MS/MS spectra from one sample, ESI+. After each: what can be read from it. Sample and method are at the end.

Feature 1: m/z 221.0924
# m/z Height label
1 175.0871 100 C10H11N2O+ (loss of CH2O2)
2 221.0941 36 C11H13N2O3+ (precursor)
3 158.0604 36 C10H8NO+ (loss of CH5NO2)
4 130.0654 18 C9H8N+ (loss of C2H5NO3)
5 161.0964 12
6 132.0447 9 C8H6NO+ (loss of C3H7NO2)
7 157.0763 8 C10H9N2+ (loss of CH2O2 + H2O)
8 203.0827 8 C11H11N2O2+ (loss of H2O)
9 165.0550 7 C9H9O3+ (loss of C2H4N2)
10 179.1066 6
11 126.0440 6
12 175.1121 4
13 204.0663 4
14 203.1081 3
What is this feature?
Tentatively Oxindolylalanine, NC(CC1C(=O)Nc2ccccc21)C(=O)O (C11H12N2O3, [M+H]+). Eluted at 1.8 min.
Structure candidates for C11H12N2O3 [M+H]+, most likely first: Oxindolylalanine, NC(CC1C(=O)Nc2ccccc21)C(=O)O (0.62); O=C(O)C1CC2c3ccccc3NOC2N1 (0.04); 2-(3-amino-2-oxo-3,4-dihydro-1H-quinolin-4-yl)acetic acid, NC1C(=O)Nc2ccccc2C1CC(=O)O (0.04); O=C(O)C1CC2(O)c3ccccc3NC2N1 (0.03); other (0.27)

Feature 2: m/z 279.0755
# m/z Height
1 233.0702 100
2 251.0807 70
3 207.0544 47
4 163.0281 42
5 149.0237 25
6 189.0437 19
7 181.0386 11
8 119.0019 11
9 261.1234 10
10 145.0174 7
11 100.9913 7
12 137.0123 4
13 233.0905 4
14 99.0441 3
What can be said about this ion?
Reads as metal adduct ion. Eluted at 1.8 min.

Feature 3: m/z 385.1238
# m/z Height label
1 305.1577 100 C12H26NaO7+ (loss of HPO3)
2 385.1236 86 C12H27NaO10P+ (precursor)
3 367.1129 38 C12H25NaO9P+ (loss of H2O)
4 287.1473 13 C12H24NaO6+ (loss of H3PO4)
5 349.0979 9
6 368.0943 8
7 350.0896 8
8 339.1151 6
9 321.1009 6
10 85.0590 5
11 350.1303 5
12 303.0900 5
13 331.0834 4
14 304.0831 4
15 175.0759 4 C11H11O2+
16 215.0707 4
17 322.0929 4
18 177.1031 4
19 229.0855 4
20 323.0856 4
21 185.0962 4
22 293.1055 4
Annotation?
Tentatively hexaethylene glycol monophosphate, O=P(O)(O)OCCOCCOCCOCCOCCOCCO (C12H27O10P, [M+Na]+). Class: Organic phosphoric acids and derivatives. Another ion of the same compound would help confirm this. Eluted at 1.8 min.

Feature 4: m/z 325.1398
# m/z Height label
1 325.1410 100 C15H21N2O6+ (precursor)
2 307.1296 47 C15H19N2O5+ (loss of H2O)
3 307.0921 22
4 289.1179 19 C15H17N2O4+ (loss of 2 H2O)
5 279.1342 10 C14H19N2O4+ (loss of CH2O2)
6 279.0963 9
7 308.1151 8
8 262.1080 7 C14H16NO4+ (loss of CH5NO2)
9 201.0914 7 C13H13O2+
10 261.1226 7
11 140.0708 7 C7H10NO2+
12 261.0844 7
13 289.0804 6
14 173.0966 6 C12H13O+
15 168.0657 6 C8H10NO3+
16 237.1132 6 C13H17O4+ (loss of C2H4N2O2)
17 218.0821 5 C12H12NO3+
18 209.1178 5 C12H17O3+
19 95.0493 5 C6H7O+
20 147.0807 4 C10H11O+
21 280.1189 4 C14H18NO5+ (loss of CH3NO)
22 308.0794 4
Identity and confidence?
Ion C15H21N2O6+, likely [M+H]+ of C15H20N2O6; structure open. Eluted at 1.8 min.

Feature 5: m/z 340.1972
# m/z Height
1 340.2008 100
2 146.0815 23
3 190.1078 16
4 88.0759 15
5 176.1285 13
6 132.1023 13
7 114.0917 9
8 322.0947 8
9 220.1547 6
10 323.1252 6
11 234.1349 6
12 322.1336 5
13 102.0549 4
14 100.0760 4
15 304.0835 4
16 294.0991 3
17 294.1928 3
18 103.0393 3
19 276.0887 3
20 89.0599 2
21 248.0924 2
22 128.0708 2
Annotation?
Precursor loses CH2O2 to 294.1928. Formula candidates: C14H30NO8+ (64% of fragment height). Assuming C14H30NO8+: peaks explained: 234.1349 C10H20NO5+, 220.1547 C10H22NO4+, 190.1078 C8H16NO4+, 176.1285 C8H18NO3+, 146.0815 C6H12NO3+, 132.1023 C6H14NO2+, 128.0708 C6H10NO2+, 114.0917 C6H12NO+, 103.0393 C4H7O3+, 102.0549 C4H8NO2+, 100.0760 C5H10NO+, 89.0599 C4H9O2+, 88.0759 C4H10NO+. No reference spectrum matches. Eluted at 1.9 min.

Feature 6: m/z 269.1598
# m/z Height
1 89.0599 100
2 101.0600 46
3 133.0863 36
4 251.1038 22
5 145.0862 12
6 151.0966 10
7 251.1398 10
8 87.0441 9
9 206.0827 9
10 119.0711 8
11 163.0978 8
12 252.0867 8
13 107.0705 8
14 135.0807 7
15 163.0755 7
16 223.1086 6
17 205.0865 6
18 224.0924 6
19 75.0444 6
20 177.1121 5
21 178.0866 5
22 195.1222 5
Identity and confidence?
By mass alone: 163.0978 C8H11N4+, 151.0966 C6H15O4+, 107.0705 C4H11O3+, 89.0599 C4H9O2+, 75.0444 C3H7O2+. Commonly read as 89.0599 (polyethylene glycol unit), though other structures fit. Formula candidates: C11H25O7+ (59% of fragment height). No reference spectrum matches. Eluted at 1.9 min.

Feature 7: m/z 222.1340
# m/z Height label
1 194.1390 100 C8H20NO4+ (loss of CO)
2 204.1387 67
3 91.0544 39 C7H7+
4 162.1279 27
5 164.1074 26
6 89.0599 25 C4H9O2+
7 116.0708 24 C5H10NO2+
8 88.0759 18 C4H10NO+
9 204.1012 15
10 176.0904 10
11 176.1075 10
12 130.0864 9 C6H12NO2+ (loss of C3H8O3)
13 133.0861 7
14 204.0653 7
15 159.0638 5
16 176.0711 4
17 194.0819 4
18 181.0727 4
19 87.0442 4
20 148.0761 4
21 86.0967 3
22 136.1124 3
Which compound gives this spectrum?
Ion C9H20NO5+, likely [M+H]+ of C9H19NO5; structure open. Class: Carboxylic acids and derivatives. Eluted at 2.0 min.
Structure candidates for C9H19NO5 [M+H]+, most likely first: N-[2-[2-[2-(2-hydroxyethoxy)ethoxy]ethoxy]ethyl]formamide, O=CNCCOCCOCCOCCO (0.16); other (0.84)

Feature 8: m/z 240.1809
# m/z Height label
1 195.1231 100 C8H19O5+ (loss of C2H7N)
2 103.0391 95 C4H7O3+
3 89.0599 50 C4H9O2+
4 133.0861 31
5 165.0760 13
6 222.1492 12
7 222.0762 10
8 180.1382 9
9 177.0764 9
10 194.0811 9
11 121.0496 8 C4H9O4+
12 177.1125 7
13 222.1120 6
14 107.0705 6 C4H11O3+
15 151.0967 6 C6H15O4+ (loss of C4H11NO)
16 223.0815 5
17 176.0699 4
18 142.0863 4
19 166.0864 3
20 180.0661 3
21 87.0443 3
What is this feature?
Ion C10H26NO5+, likely [M+NH4]+ of C10H22O5; structure open. Eluted at 2.0 min.

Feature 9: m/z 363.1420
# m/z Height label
1 89.0599 100 C4H9O2+
2 125.0000 85 C2H6O4P+
3 363.1461 48 C12H28O10P+ (precursor)
4 133.0861 43
5 169.0264 33 C4H10O5P+
6 177.1125 16
7 213.0530 8 C6H14O6P+
8 98.9844 8 H4O4P+
9 257.0784 7 C8H18O7P+
10 87.0443 4
11 231.0643 4
12 345.1448 3
13 301.1038 3
What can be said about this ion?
Tentatively hexaethylene glycol monophosphate, O=P(O)(O)OCCOCCOCCOCCOCCOCCO (C12H27O10P, [M+H]+). Class: Organic phosphoric acids and derivatives. Eluted at 2.1 min.
Structure candidates for C12H27O10P [M+H]+, most likely first: hexaethylene glycol monophosphate, O=P(O)(O)OCCOCCOCCOCCOCCOCCO (0.65); bis[2-[2-(2-hydroxyethoxy)ethoxy]ethyl] hydrogen phosphate, O=P(O)(OCCOCCOCCO)OCCOCCOCCO (0.11); other (0.24)

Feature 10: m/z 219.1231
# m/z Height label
1 87.0443 100 C4H7O2+
2 146.0602 3
What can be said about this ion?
Tentative composition C10H19O5+. Eluted at 2.1 min.

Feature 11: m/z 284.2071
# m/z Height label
1 239.1494 100 C10H23O6+ (loss of C2H7N)
2 89.0599 72 C4H9O2+
3 133.0861 62
4 103.0391 39 C4H7O3+
5 249.0973 20
6 147.0654 11 C6H11O4+
7 87.0443 10 C4H7O2+
8 177.1124 10
9 151.0967 6 C6H15O4+
10 107.0704 6 C4H11O3+
11 161.0448 5
12 191.0915 5
13 195.1230 5 C8H19O5+ (loss of C4H11NO)
14 119.0705 3
Annotation?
Ion C12H30NO6+, likely [M+NH4]+ of C12H26O6; structure open. Eluted at 2.1 min.

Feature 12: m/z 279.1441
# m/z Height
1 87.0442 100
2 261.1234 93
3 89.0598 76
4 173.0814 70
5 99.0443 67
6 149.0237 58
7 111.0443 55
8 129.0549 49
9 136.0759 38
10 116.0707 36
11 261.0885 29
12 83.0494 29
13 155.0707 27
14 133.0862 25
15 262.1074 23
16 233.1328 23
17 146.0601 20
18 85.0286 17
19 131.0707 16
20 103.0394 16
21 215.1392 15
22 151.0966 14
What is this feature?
By mass alone: 173.0814 C8H13O4+, 151.0966 C6H15O4+, 136.0759 C8H10NO+, 131.0707 C6H11O3+, 129.0549 C6H9O3+, 116.0707 C5H10NO2+, 103.0394 C4H7O3+, 99.0443 C5H7O2+, 89.0598 C4H9O2+, 87.0442 C4H7O2+, 85.0286 C4H5O2+, 83.0494 C5H7O+. Commonly read as 136.0759 (tyrosine immonium), 89.0598 (polyethylene glycol unit), though other structures fit. No formula scored well. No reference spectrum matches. Eluted at 2.2 min.

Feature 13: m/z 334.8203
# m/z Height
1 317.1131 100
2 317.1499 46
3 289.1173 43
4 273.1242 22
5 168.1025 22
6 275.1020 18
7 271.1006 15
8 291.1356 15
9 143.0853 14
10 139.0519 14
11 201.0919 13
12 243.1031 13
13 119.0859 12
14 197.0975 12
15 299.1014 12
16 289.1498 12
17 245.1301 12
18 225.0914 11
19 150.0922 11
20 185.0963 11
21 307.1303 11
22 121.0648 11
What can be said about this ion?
By mass alone: 121.0648 C8H9O+, 119.0859 C9H11+. No formula scored well. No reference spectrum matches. Eluted at 2.3 min.

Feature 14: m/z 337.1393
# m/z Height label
1 337.1404 100 C16H21N2O6+ (precursor)
2 319.1292 46 C16H19N2O5+ (loss of H2O)
3 301.1177 11
4 319.0916 10
5 291.1313 8
6 291.0712 8
7 273.1248 7 C15H17N2O3+ (loss of CH2O2 + H2O)
8 275.1396 6 C15H19N2O3+ (loss of CH2O3)
9 320.1114 4
10 274.1073 4 C15H16NO4+ (loss of CH5NO2)
11 277.1187 4 C14H17N2O4+ (loss of C2H4O2)
12 302.1024 3 C16H16NO5+ (loss of H2O + NH3)
13 177.0438 3
14 164.0707 3 C9H10NO2+
15 230.1181 3 C14H16NO2+
16 273.0801 3
17 110.0600 3 C6H8NO+
18 173.0966 2 C12H13O+
19 185.0965 2 C13H13O+
20 95.0493 2 C6H7O+
21 217.0858 2 C13H13O3+
22 139.0518 2
Which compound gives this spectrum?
Tentative composition C16H21N2O6+. Eluted at 2.3 min.

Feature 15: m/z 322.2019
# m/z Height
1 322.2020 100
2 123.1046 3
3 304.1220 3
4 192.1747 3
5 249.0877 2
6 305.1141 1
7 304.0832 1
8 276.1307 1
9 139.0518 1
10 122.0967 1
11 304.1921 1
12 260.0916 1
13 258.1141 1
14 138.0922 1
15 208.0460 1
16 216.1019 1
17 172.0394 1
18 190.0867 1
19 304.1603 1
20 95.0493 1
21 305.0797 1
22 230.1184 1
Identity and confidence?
Tentative composition C18H28NO4+. This scan alone may not settle the call. Eluted at 2.3 min.

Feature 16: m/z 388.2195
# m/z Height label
1 240.0985 100 C10H14N3O4+
2 129.0661 85 C5H9N2O2+
3 370.2099 81 C16H28N5O5+ (loss of H2O)
4 84.0447 77 C4H6NO+
5 128.0821 42 C5H10N3O+
6 86.0966 42 C5H12N+
7 132.1022 35 C6H14NO2+
8 239.1147 35 C10H15N4O3+
9 211.1198 33 C9H15N4O2+
10 83.0606 33 C4H7N2+
11 212.1032 32 C9H14N3O3+
12 243.1344 29 C11H19N2O4+
13 257.1248 26 C10H17N4O4+
14 197.1289 22 C10H17N2O2+
15 89.0599 22 C4H9O2+
16 353.0881 22
17 223.0722 18
18 101.0712 18 C4H9N2O+
19 146.0925 16 C5H12N3O2+
20 353.1844 16
21 195.0767 16 C9H11N2O3+
22 133.0862 16
Best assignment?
[M+H]+ of C16H29N5O6; a weak lead is Gln-Gln-Ile, CCC(C)C(NC(=O)C(CCC(N)=O)NC(=O)C(N)CCC(N)=O)C(=O)O or something close to it. Eluted at 2.3 min.
Structure candidates for C16H29N5O6 [M+H]+, most likely first: Gln-Gln-Leu, CC(C)CC(NC(=O)C(CCC(N)=O)NC(=O)C(N)CCC(N)=O)C(=O)O (0.28); Gln-Gln-Ile, CCC(C)C(NC(=O)C(CCC(N)=O)NC(=O)C(N)CCC(N)=O)C(=O)O (0.15); other (0.57)

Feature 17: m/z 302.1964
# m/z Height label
1 102.0915 100 C5H12NO+
2 302.1979 65 C15H28NO5+ (precursor)
3 123.1170 27 C9H15+
4 81.0701 5 C6H9+
5 128.1073 4
6 84.0810 4
7 86.0966 3
8 255.9975 3
Which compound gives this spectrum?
Tentatively CC1(C)CC(OC(=O)CCC(=O)O)CC(C)(C)N1CCO (C15H27NO5, [M+H]+). Eluted at 2.4 min.
Structure candidates for C15H27NO5 [M+H]+, most likely first: CC1(C)CC(OC(=O)CCC(=O)O)CC(C)(C)N1CCO (0.54); CC1(C)CC(O)CC(C)(C)N1CCOC(=O)CCC(=O)O (0.07); CCON1C(C)(C)CC(OC(=O)CCC(=O)O)CC1(C)C (0.03); other (0.36)

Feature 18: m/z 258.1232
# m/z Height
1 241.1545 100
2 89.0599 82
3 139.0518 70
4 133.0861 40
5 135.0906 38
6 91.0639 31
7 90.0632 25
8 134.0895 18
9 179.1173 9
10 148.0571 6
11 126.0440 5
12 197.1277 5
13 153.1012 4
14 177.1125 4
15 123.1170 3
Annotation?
By mass alone: 89.0599 C4H9O2+. Commonly read as 89.0599 (polyethylene glycol unit), though other structures fit. No formula scored well. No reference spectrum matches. Eluted at 2.4 min.

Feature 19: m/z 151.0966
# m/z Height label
1 89.0600 100 C4H9O2+ (*CCOCCO)
2 109.0650 16
3 123.0806 14
4 105.0700 10
5 151.0961 8 C6H15O4+ (precursor)
6 95.0858 6
7 131.0631 6
8 133.0651 5
9 107.0705 5 C4H11O3+ (loss of C2H4O)
10 107.0857 4
11 95.0494 4
12 81.0704 4
13 91.0545 3
Identity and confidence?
[M+H]+ of C6H14O4, probably Triethylene glycol, OCCOCCOCCO. Class: Organooxygen compounds. Eluted at 2.4 min.
Structure candidates for C6H14O4 [M+H]+, most likely first: Triethylene glycol, OCCOCCOCCO (0.78); other (0.22)

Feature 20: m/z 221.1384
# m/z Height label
1 89.0600 100 C4H9O2+
2 133.0862 35
3 103.0392 17 C4H7O3+
4 203.1191 16
5 87.0443 7 C4H7O2+
6 103.0756 7 C5H11O2+
7 175.1243 6
8 161.0962 6
9 101.0600 4
10 165.0549 3
Best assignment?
Ion C10H21O5+, likely [M+H]+ of C10H20O5; structure open. Eluted at 2.4 min.
Structure candidates for C10H20O5 [M+H]+, most likely first: 15-Crown-5, C1COCCOCCOCCOCCO1 (0.10); other (0.90)

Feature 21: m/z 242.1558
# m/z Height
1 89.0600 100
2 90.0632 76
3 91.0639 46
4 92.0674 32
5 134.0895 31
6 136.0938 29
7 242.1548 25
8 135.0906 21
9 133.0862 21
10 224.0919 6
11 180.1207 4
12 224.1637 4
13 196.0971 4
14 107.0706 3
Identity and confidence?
No formula scored well. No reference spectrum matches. Eluted at 2.4 min.

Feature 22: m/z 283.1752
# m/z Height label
1 89.0600 100 C4H9O2+
2 133.0862 48
3 283.1725 47 C12H27O7+ (precursor)
4 263.1075 31
5 265.1185 10
6 193.0658 9
7 177.1129 8
8 266.1028 7
9 240.1523 5
10 220.0979 5
11 87.0443 4 C4H7O2+
12 237.1229 4
13 238.1074 4
14 219.1029 4
15 134.0895 3
16 239.1502 3
17 248.0925 3
18 90.0633 3
19 265.1578 3
What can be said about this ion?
Ion C12H27O7+, likely [M+H]+ of C12H26O7; structure open. This scan alone may not settle the call. Eluted at 2.5 min.
Structure candidates for C12H26O7 [M+H]+, most likely first: Hexaethylene glycol, OCCOCCOCCOCCOCCOCCO (0.11); other (0.89)

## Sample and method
Source given for the study: environmental samples
MS platform: Q Exactive
Preparation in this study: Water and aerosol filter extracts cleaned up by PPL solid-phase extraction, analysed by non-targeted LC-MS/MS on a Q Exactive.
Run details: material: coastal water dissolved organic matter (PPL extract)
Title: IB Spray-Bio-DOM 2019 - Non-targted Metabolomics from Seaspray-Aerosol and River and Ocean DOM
